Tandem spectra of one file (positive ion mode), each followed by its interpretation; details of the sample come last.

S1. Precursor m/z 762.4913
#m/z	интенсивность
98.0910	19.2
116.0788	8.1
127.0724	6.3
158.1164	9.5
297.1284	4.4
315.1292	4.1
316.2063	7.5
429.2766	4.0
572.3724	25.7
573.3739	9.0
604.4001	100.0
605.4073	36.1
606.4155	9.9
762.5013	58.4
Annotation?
Tentative composition C39H72NO13+. (p = 0.84). Retention 478 s.
Assigned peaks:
  762.5013 C39H72NO13+ (precursor)
  606.4155 C31H60NO10+ loss of C8H12O3
  604.4001 C31H58NO10+ loss of C8H14O3
  158.1164 C8H16NO2+

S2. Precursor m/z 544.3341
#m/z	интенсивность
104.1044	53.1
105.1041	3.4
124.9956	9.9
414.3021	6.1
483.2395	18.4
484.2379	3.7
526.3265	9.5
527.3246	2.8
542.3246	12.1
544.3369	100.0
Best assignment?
Tentative composition C28H51NO7P+. Retention 568 s.

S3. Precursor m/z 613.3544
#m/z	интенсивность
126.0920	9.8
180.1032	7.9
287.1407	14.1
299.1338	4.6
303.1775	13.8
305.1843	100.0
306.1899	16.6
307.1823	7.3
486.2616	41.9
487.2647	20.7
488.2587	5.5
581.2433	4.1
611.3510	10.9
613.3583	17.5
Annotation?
Tentative composition C33H49N4O7+. Likely class: Tetrapyrroles and derivatives. (p = 0.62). Retention 453 s.
Assigned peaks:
  488.2587 C27H38NO7+ loss of C6H11N3
  486.2616 C31H36NO4+ loss of C2H13N3O3
  305.1843 C17H25N2O3+
  303.1775 C15H27O6+
  299.1338 C12H19N4O5+
  287.1407 C21H19O+

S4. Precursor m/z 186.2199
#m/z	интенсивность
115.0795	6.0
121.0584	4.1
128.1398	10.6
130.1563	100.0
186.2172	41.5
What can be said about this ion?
The ion is C12H28N+. Some main peaks are unassigned, so the spectrum may be mixed. Retention 439 s.

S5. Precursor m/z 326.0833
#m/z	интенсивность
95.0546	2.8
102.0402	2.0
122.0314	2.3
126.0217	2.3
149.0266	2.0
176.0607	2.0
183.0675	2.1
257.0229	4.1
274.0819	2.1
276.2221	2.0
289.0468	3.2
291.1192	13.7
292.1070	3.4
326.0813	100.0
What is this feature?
The ion is C18H14ClFN3+. Retention 439 s.

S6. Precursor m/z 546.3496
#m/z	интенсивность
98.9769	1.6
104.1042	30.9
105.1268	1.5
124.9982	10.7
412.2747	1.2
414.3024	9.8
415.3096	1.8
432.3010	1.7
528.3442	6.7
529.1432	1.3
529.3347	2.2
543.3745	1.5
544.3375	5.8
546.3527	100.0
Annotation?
The ion is C28H53NO7P+. Retention 580 s.

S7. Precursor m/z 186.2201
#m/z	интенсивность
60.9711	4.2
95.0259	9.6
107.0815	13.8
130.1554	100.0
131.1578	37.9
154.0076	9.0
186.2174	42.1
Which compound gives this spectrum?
The ion is C12H28N+. Some main peaks are unassigned, so the spectrum may be mixed. Retention 446 s.

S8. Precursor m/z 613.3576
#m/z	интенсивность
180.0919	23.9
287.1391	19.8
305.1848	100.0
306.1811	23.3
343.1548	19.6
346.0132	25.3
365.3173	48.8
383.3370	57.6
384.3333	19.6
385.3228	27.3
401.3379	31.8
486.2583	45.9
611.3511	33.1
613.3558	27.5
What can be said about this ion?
Formula candidates: C30H53N4O7S+ 0.12. Retention 509 s.

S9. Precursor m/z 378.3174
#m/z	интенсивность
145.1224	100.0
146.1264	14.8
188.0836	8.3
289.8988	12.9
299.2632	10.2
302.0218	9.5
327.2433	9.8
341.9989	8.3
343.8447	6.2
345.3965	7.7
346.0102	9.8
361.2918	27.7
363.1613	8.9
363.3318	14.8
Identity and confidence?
Tentative composition C20H44NO5+. (p = 0.63). Retention 569 s.
Assigned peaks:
  361.2918 C20H41O5+ loss of NH3
  145.1224 C8H17O2+

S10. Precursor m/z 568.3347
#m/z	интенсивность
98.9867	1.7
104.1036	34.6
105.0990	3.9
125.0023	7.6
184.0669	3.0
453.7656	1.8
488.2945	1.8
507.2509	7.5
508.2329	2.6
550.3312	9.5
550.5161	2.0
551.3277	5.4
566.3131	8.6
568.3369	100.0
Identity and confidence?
The ion is C30H51NO7P+. Retention 561 s.

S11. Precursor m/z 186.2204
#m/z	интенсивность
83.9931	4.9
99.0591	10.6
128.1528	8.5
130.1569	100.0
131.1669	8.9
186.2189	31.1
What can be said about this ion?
The ion is C12H28N+. This scan alone may not settle the call. Some main peaks are unassigned, so the spectrum may be mixed. Retention 431 s.

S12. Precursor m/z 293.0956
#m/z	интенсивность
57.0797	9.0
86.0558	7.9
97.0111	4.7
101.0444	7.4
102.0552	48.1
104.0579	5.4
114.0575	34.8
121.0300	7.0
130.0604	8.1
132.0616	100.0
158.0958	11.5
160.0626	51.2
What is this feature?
Tentative composition C10H17N2O8+. This scan alone may not settle the call. Retention 405 s.

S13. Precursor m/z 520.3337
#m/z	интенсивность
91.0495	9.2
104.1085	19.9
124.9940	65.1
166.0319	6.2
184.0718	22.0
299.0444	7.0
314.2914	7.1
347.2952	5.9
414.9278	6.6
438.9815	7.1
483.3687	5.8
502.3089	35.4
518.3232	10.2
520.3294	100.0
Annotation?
No annotation. Retention 557 s.

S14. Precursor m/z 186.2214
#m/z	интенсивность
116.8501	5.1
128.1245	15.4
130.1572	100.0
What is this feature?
Tentative composition C12H28N+. This scan alone may not settle the call. (p = 0.84). Retention 487 s.
Assigned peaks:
  130.1572 C8H20N+ loss of C4H8

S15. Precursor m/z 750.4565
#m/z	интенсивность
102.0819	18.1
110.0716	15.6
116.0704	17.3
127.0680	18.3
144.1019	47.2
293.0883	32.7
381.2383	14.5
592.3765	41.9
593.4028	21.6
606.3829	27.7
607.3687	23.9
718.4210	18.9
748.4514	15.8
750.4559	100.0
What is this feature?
Low-mass fragments fit 144.1019 C7H14NO2+, 116.0704 C5H10NO2+. Retention 412 s.

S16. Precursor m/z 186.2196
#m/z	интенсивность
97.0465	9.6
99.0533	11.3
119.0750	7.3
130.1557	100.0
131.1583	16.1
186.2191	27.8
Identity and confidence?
The ion is C12H28N+. This scan alone may not settle the call. Some main peaks are unassigned, so the spectrum may be mixed. Retention 445 s.

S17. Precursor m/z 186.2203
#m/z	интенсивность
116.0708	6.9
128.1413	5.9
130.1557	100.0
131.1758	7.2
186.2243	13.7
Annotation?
The ion is C12H28N+. Some main peaks are unassigned, so the spectrum may be mixed. Retention 432 s.

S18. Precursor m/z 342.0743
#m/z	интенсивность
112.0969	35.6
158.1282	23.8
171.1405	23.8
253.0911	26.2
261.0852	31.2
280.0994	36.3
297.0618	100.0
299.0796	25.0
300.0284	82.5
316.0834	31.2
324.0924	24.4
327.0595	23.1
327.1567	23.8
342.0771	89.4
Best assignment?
Neutral losses: C3H6 to 300.0284. Retention 397 s.

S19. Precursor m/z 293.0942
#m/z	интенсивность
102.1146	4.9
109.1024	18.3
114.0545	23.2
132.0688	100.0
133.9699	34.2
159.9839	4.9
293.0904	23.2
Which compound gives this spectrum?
Tentative composition C10H17N2O8+. This scan alone may not settle the call. Retention 503 s.

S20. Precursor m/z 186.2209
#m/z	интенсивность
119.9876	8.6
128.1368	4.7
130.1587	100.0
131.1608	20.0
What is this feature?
Tentative composition C12H28N+. This scan alone may not settle the call. (p = 0.79). Retention 485 s.
Assigned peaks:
  130.1587 C8H20N+ loss of C4H8

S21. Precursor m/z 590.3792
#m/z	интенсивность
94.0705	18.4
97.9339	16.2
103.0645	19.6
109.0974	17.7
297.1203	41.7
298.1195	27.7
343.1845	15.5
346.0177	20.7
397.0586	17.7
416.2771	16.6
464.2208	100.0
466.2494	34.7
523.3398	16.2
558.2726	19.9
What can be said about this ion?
Unknown. Retention 458 s.

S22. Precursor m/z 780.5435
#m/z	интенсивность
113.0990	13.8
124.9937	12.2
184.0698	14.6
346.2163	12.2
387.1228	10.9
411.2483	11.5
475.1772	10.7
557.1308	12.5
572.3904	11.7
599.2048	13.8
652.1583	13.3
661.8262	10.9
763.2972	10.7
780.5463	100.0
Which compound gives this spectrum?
Tentative composition C44H79NO8P+. This scan alone may not settle the call. Retention 518 s.

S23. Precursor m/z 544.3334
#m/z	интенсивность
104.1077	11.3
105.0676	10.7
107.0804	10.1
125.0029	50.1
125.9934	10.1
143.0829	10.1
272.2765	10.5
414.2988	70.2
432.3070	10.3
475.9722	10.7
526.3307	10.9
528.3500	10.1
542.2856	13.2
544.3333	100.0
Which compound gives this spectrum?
Tentative composition C28H51NO7P+. This scan alone may not settle the call. Retention 555 s.

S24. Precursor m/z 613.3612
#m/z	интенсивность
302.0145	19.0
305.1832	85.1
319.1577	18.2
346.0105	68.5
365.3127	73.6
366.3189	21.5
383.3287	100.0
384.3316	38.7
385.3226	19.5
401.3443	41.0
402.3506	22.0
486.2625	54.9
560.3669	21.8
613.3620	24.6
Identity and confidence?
No confident match or formula. Retention 513 s.

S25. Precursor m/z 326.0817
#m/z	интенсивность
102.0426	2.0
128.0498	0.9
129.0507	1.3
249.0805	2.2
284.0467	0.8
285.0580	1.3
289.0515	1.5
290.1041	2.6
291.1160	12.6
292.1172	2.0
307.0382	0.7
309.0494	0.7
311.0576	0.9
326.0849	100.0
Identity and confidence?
Likely Midazolam, Cc1ncc2n1-c1ccc(Cl)cc1C(c1ccccc1F)=NC2 or a close isomer (C18H13ClFN3, [M+H]+). This scan alone may not settle the call. (p = 0.72). Retention 421 s.
Assigned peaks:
  326.0849 C18H14ClFN3+ (precursor)
  291.1160 C18H14FN3+•
  285.0580 C16H11ClFN2+ loss of C2H3N
  249.0805 C16H10FN2+ loss of C2H4ClN
Possible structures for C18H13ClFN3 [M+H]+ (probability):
  Midazolam, Cc1ncc2n1-c1ccc(Cl)cc1C(c1ccccc1F)=NC2 0.44
  something else 0.56

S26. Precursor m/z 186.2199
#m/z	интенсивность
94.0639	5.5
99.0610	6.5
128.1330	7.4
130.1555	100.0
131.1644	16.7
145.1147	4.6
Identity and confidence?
The ion is C12H28N+. This scan alone may not settle the call. Some main peaks are unassigned, so the spectrum may be mixed. Retention 437 s.

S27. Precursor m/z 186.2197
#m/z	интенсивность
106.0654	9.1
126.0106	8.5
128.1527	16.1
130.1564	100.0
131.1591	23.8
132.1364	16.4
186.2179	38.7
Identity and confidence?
The ion is C12H28N+. Some main peaks are unassigned, so the spectrum may be mixed. Retention 444 s.

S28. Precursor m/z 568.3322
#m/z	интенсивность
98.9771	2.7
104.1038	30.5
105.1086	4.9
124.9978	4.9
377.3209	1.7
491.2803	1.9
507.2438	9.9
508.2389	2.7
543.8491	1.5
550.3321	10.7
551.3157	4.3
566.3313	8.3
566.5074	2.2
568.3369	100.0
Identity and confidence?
The ion is C30H51NO7P+. This scan alone may not settle the call. Retention 562 s.

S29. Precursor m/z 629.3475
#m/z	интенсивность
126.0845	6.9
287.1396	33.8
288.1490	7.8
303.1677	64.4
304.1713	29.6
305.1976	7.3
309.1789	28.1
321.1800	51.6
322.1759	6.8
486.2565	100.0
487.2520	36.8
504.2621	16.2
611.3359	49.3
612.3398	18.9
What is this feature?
Formula candidates: C31H50N4NaO8+ 0.18. Neutral losses: H2O to 611.3359. Retention 454 s.

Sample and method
Sample origin: Homo sapiens
Acquired on: micrOTOF-Q II
Project: Study on the metabolomics and lipidomics approach of cells infected by SARS-CoV-2 virus
